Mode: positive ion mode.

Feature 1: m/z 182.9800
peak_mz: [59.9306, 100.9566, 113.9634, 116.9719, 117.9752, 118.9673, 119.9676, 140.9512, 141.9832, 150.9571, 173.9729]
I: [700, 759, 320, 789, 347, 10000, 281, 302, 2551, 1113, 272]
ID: Reads as inorganic or metal-containing ion. tR 476 s.

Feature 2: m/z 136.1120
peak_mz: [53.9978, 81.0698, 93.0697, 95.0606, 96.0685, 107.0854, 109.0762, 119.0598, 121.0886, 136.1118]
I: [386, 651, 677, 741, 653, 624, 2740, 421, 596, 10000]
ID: Ion formula C9H14N+; adduct and structure open. tR 478 s.

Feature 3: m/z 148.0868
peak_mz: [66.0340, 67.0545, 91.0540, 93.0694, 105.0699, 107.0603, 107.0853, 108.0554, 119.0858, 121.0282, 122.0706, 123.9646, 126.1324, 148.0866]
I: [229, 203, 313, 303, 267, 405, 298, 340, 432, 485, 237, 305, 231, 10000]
ann: ["C4H4N+ loss of C4H6N2", "C5H7+ loss of C3H3N3", "C7H7+ loss of CH3N3", "C7H9+ loss of CHN3", null, "C6H7N2+ loss of C2H3N", null, "C5H6N3+ loss of C3H4", null, null, "C6H8N3+ loss of C2H2", null, null, "C8H10N3+ precursor"]
ID: Best ion formula, uncertain: C8H10N3+. tR 478 s.

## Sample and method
Species: Rattus
Mass spectrometer: Q Exactive
Preparation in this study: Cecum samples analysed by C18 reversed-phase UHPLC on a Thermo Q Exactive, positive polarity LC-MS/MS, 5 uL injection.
Material: cecum
Method: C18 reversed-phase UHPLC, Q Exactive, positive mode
Project: SEED - Rat Cecum
